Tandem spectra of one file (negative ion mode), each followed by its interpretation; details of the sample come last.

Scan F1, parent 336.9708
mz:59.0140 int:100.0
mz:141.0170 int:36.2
Reads as salt cluster ion (C8H12O8NaK2-). A better scan would help confirm this. Elutes at 297 s.

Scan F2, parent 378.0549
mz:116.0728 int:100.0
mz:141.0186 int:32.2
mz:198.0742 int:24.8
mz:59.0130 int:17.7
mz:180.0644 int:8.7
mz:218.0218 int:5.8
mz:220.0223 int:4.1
Small ions: 116.0728 C5H10NO2-, 59.0130 C2H3O2-. Candidate ion formulas, none certain: C13H11F3N3O7- (score 0.33, explains 100%). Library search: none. Elutes at 297 s.

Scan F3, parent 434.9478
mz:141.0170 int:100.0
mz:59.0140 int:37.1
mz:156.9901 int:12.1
Reads as salt cluster ion (C8H15O12PNaK2-). Elutes at 297 s.

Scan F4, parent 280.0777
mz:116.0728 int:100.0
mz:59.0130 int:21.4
Small ions: 116.0728 C5H10NO2-, 59.0130 C2H3O2-. Candidate ion formulas, none certain: C12H14N3O3S- (score 0.13, explains 100%). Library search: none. Elutes at 298 s.

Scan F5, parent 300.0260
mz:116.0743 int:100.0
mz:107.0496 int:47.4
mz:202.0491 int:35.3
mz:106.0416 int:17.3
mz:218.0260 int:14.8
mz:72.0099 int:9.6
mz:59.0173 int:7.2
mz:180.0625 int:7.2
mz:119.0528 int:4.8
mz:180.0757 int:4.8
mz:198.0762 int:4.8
Neutral losses: H3PO4 to 202.0491. Small ions: 72.0099 C2H2NO2-. Formula: undetermined. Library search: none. Elutes at 298 s.

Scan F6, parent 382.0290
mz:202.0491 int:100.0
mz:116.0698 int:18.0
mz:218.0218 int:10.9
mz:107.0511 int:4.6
Formula: undetermined. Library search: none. Elutes at 298 s.

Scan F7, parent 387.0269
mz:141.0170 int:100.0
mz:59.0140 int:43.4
Reads as salt cluster ion (C10H15O10Na4-). Elutes at 298 s.

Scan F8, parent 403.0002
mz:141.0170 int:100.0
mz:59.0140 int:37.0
Reads as salt cluster ion (C8H15O12PNa3-). Elutes at 298 s.

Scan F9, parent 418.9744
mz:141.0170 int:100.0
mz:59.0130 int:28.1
Reads as salt cluster ion (C10H15O10Na2K2-). Elutes at 298 s.

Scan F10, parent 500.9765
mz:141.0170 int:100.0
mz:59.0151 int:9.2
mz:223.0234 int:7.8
Reads as salt cluster ion (C12H18O12Na3K2-). Elutes at 298 s.

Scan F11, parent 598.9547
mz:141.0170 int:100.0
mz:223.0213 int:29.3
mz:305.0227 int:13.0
Reads as salt cluster ion (C12H21O16PNa3K2-). Elutes at 298 s.

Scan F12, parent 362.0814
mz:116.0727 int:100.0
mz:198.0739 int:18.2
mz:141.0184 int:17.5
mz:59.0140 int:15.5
Small ions: 116.0727 C5H10NO2-, 59.0140 C2H3O2-. Candidate ion formulas, none certain: C12H16N3O10- (score 0.13, explains 100%). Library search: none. Elutes at 299 s.

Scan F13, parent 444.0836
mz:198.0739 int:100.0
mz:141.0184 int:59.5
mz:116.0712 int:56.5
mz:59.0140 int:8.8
Small ions: 116.0712 C5H10NO2-, 59.0140 C2H3O2-. Candidate ion formulas, none certain: C23H14N3O7- (score 0.18, explains 96%). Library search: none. Elutes at 299 s.

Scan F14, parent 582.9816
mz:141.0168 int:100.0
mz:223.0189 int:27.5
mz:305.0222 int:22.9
Reads as salt cluster ion (C12H21O16PNa4K-). Elutes at 299 s.

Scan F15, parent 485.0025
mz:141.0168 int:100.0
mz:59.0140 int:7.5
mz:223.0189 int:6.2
Reads as salt cluster ion (C12H18O12Na4K-). Elutes at 299 s.

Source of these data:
Source: Homo sapiens
MS platform: ABI Sciex 6600 TripleTOF
Material: Cultured cells
Genotype: wild type
Strain: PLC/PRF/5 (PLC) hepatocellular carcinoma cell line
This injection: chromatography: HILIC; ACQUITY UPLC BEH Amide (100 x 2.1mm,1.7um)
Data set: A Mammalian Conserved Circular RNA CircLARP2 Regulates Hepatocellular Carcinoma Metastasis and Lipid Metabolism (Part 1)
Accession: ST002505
